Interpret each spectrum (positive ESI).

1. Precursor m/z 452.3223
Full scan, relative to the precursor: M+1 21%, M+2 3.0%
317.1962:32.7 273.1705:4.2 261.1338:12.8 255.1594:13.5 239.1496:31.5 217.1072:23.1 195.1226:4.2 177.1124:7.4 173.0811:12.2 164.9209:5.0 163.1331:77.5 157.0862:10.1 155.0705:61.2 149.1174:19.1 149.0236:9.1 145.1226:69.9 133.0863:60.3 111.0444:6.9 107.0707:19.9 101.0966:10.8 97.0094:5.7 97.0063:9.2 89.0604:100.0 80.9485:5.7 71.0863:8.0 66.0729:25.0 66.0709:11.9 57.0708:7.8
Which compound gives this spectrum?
Likely Bis[2-(2-butoxyethoxy)ethyl] hexandioate, CCCCOCCOCCOC(=O)CCCCC(=O)OCCOCCOCCCC (C22H42O8, [M+NH4]+). (p = 0.71). RT = 4.8 min Energy setting: 27.5.
Peaks:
  m/z 57.0708 C4H9+
  m/z 71.0863 C5H11+
  m/z 89.0604 C4H9O2+
  m/z 101.0966 C6H13O+
  m/z 107.0707 C4H11O3+
  m/z 111.0444 C6H7O2+
  m/z 133.0863 C6H13O3+
  m/z 145.1226 C8H17O2+
  m/z 149.0236 C8H5O3+
  m/z 149.1174 C7H17O3+
  m/z 155.0705 C8H11O3+
  m/z 157.0862 C8H13O3+
  m/z 163.1331 C8H19O3+
  m/z 173.0811 C8H13O4+
  m/z 177.1124 C8H17O4+
  m/z 195.1226 C8H19O5+
  m/z 217.1072 C10H17O5+
  m/z 239.1496 C10H23O6+
Possible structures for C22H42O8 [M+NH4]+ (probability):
  71% Bis[2-(2-butoxyethoxy)ethyl] hexandioate, CCCCOCCOCCOC(=O)CCCCC(=O)OCCOCCOCCCC
  29% none of these

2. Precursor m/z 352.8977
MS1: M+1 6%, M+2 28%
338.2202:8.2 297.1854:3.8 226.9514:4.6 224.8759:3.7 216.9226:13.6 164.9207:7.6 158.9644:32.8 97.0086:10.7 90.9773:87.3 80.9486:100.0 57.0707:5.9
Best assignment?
Likely inorganic or metal-containing ion. (p = 0.80). RT = 4.8 min Energy setting: 27.5.

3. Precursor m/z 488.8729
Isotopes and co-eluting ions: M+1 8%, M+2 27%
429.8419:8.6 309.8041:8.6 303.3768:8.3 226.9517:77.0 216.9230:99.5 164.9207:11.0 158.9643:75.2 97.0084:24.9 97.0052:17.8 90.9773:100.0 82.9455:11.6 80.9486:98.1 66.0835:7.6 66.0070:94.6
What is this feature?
Likely inorganic or metal-containing ion. (p = 0.80). RT = 4.8 min Energy setting: 27.5.

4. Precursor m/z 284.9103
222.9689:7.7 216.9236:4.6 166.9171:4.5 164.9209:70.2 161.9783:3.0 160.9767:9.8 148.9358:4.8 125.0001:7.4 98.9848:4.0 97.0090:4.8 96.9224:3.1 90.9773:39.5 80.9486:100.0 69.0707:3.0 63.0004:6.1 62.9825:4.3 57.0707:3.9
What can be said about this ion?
Likely inorganic or metal-containing ion. (p = 0.80) The spectrum may be mixed. RT = 4.9 min Energy setting: 27.5.

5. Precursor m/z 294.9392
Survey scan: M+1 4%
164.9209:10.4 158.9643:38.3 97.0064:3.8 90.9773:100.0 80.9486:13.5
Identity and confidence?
Likely inorganic or metal-containing ion. (p = 0.80). RT = 4.9 min Energy setting: 27.5.

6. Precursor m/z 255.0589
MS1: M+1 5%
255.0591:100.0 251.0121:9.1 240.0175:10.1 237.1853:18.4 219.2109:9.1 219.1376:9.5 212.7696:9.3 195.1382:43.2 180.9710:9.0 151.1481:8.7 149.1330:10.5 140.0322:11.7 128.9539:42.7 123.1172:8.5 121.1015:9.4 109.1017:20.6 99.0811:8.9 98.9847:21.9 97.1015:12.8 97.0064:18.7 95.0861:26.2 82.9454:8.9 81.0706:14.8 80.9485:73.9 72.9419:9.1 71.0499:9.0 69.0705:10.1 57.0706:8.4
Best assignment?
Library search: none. No confident formula. Low-mass fragments fit 71.0499 C4H7O+. RT = 4.9 min Energy setting: 27.5.

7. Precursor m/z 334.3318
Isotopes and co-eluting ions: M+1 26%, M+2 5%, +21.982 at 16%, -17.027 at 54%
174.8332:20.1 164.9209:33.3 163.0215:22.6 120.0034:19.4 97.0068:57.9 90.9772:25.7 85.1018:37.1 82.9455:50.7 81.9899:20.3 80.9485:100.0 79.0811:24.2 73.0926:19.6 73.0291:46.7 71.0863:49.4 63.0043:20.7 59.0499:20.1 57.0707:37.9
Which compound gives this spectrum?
Ion formula C19H44NO3+; adduct and structure open. This ion alone may not settle the call. Much of the strong signal is not assigned to this ion. RT = 4.9 min Energy setting: 27.5.

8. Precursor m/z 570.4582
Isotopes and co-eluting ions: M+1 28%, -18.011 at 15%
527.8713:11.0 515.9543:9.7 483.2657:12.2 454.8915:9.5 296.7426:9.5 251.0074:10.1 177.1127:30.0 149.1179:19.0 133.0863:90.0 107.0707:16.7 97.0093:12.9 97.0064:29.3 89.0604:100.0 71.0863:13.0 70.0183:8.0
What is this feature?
Ion C29H64NO9+, likely [M+NH4]+ of C29H60O9; structure open. Class: Organooxygen compounds. (p = 0.89). RT = 4.9 min Energy setting: 27.5.
Peaks:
  m/z 71.0863 C5H11+
  m/z 89.0604 C4H9O2+
  m/z 107.0707 C4H11O3+
  m/z 133.0863 C6H13O3+
  m/z 149.1179 C7H17O3+
  m/z 177.1127 C8H17O4+
Possible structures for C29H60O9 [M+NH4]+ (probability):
  17% CCCCCCCCCCCCCOCCOCCOCCOCCOCCOCCOCCOCCO
  10% CCCCCCCCCCCC(C)OCCOCCOCCOCCOCCOCCOCCOCCO
  5% CCCCCCCCCCOCCOCCOCCOCCOCCOCCOCCOCCOC(C)C
  3% CC(C)CCCCCCCCCCOCCOCCOCCOCCOCCOCCOCCOCCO
  65% none of these

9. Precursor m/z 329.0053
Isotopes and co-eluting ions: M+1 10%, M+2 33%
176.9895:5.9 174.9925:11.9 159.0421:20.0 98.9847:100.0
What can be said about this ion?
Tentative composition C9H19Cl3O4P+. The selected precursor is its M+2 isotope peak. RT = 4.9 min Energy setting: 27.5.

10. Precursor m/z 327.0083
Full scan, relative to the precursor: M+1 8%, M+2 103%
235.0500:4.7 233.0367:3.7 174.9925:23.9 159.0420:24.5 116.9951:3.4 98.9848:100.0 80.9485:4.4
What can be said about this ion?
Tentative composition C9H19Cl3O4P+. RT = 4.9 min Energy setting: 27.5.

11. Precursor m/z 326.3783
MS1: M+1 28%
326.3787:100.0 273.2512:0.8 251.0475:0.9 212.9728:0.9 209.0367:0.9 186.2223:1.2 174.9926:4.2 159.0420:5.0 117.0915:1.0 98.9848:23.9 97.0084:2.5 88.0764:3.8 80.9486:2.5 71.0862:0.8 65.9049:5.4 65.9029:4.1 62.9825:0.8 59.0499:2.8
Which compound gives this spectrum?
Tentative composition C22H48N+. This spectrum alone may not be enough to confirm it. RT = 4.9 min Energy setting: 27.5.

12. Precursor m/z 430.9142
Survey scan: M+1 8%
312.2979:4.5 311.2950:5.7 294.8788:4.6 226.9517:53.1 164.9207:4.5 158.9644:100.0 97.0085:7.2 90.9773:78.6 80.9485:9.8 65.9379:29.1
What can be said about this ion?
Probably not a sample metabolite as such: salt cluster ion, C6H6O12Na7+. (p = 0.84). RT = 5.0 min Energy setting: 27.5.

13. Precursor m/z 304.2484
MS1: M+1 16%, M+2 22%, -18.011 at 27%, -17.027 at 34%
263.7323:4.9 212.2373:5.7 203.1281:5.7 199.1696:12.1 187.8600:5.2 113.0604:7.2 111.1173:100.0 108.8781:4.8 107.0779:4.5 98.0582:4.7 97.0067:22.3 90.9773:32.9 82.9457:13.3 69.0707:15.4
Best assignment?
Likely 2,2,4-Trimethyl-1,3-pentadienol diisobutyrate, CC(C)C(=O)OCC(C)(C)C(OC(=O)C(C)C)C(C)C (C16H30O4, [M+NH4]+). Class: Carboxylic acids and derivatives. A better scan would help confirm this. (p = 0.83). RT = 5.0 min Energy setting: 27.5.
Peaks:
  m/z 69.0707 C5H9+
  m/z 111.1173 C8H15+
  m/z 113.0604 C6H9O2+
  m/z 199.1696 C12H23O2+
  m/z 203.1281 C10H19O4+
  m/z 212.2373 C14H30N+
Possible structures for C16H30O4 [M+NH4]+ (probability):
  83% 2,2,4-Trimethyl-1,3-pentadienol diisobutyrate, CC(C)C(=O)OCC(C)(C)C(OC(=O)C(C)C)C(C)C
  17% none of these

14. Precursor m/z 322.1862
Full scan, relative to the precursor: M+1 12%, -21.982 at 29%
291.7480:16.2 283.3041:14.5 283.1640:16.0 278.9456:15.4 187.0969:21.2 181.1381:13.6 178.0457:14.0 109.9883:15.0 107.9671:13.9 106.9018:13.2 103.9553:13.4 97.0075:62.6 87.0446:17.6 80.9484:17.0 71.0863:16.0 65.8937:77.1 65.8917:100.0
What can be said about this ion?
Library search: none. No confident formula. Low-mass fragments fit 87.0446 C4H7O2+, 71.0863 C5H11+. RT = 5.0 min Energy setting: 27.5.

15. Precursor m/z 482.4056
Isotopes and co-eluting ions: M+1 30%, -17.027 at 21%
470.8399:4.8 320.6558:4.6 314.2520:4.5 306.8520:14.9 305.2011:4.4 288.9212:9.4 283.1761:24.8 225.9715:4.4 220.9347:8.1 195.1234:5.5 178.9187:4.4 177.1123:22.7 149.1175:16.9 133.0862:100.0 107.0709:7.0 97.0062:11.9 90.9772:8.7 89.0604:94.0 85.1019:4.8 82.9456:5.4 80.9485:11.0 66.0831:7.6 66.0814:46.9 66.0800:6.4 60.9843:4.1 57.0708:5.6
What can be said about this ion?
Ion C25H56NO7+, likely [M+NH4]+ of C25H52O7; structure open. (p = 0.86). RT = 5.0 min Energy setting: 27.5.
Peaks:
  m/z 57.0708 C4H9+
  m/z 85.1019 C6H13+
  m/z 107.0709 C4H11O3+
  m/z 149.1175 C7H17O3+
  m/z 195.1234 C8H19O5+
  m/z 283.1761 C12H27O7+
Possible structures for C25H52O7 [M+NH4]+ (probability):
  27% CCCCCCCCCCCCCOCCOCCOCCOCCOCCOCCO
  8% CCCCCCCCCCCC(C)OCCOCCOCCOCCOCCOCCO (in silico)
  65% none of these

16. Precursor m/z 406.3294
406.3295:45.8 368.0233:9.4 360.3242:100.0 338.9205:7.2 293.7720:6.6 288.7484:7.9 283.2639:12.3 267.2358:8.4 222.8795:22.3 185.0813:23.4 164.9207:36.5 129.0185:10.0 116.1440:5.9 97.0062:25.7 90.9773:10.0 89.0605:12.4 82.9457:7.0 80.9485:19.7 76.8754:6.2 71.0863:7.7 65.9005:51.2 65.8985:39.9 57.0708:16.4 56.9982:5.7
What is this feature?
Ion formula C23H45NNaO3+; adduct and structure open. This ion alone may not settle the call. The spectrum may be mixed. RT = 5.0 min Energy setting: 27.5.

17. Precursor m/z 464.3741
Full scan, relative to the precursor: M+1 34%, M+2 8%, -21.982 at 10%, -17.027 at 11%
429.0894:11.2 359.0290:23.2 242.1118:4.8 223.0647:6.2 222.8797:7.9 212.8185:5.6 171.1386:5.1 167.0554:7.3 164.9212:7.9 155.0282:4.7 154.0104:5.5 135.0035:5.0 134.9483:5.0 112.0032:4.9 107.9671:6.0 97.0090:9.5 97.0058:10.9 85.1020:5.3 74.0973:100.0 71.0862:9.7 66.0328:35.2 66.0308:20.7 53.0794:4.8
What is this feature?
Ion formula C28H50NO4+; adduct and structure open. RT = 5.1 min Energy setting: 27.5.

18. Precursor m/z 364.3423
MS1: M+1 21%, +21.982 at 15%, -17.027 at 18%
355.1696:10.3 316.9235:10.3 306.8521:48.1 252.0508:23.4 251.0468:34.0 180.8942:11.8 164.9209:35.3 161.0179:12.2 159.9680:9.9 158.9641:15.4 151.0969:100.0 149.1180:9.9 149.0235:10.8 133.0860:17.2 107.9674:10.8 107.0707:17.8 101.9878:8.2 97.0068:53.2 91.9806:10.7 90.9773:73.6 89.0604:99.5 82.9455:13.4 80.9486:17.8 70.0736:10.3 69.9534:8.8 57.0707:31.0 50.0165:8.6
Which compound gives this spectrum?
Tentatively 2-[2-(2-tetradecoxyethoxy)ethoxy]ethanol, CCCCCCCCCCCCCCOCCOCCOCCO or a related isomer (C20H42O4, [M+NH4]+). Much of the strong signal is not assigned to this ion. RT = 5.1 min Energy setting: 27.5.

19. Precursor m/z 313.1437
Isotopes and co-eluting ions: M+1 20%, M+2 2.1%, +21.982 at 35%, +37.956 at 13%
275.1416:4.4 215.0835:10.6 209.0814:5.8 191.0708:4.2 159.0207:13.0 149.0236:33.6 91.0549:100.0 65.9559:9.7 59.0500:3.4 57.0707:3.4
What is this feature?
[M+H]+ of C19H20O4; probably Benzyl butyl phthalate, CCCCOC(=O)c1ccccc1C(=O)OCc1ccccc1 or a near isomer. Class: Benzene and substituted derivatives. (p = 0.83). RT = 5.1 min Energy setting: 27.5.
Peaks:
  m/z 91.0549 C7H7+
  m/z 149.0236 C8H5O3+
  m/z 191.0708 C11H11O3+
  m/z 209.0814 C11H13O4+
Possible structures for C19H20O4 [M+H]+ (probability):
  83% Benzyl butyl phthalate, CCCCOC(=O)c1ccccc1C(=O)OCc1ccccc1
  17% none of these

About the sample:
Sample origin: Homo sapiens
MS platform: Thermo Q Exactive Orbitrap
Preparation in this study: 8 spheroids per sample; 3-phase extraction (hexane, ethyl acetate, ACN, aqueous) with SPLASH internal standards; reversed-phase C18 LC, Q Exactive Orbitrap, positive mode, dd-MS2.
Extract: hexane phase
Material: Adipocyte spheroids
Time: day 19
Method: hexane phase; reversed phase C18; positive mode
Strain: TERT-hWA
Treatment: adipogenic differentiation cocktail
Title: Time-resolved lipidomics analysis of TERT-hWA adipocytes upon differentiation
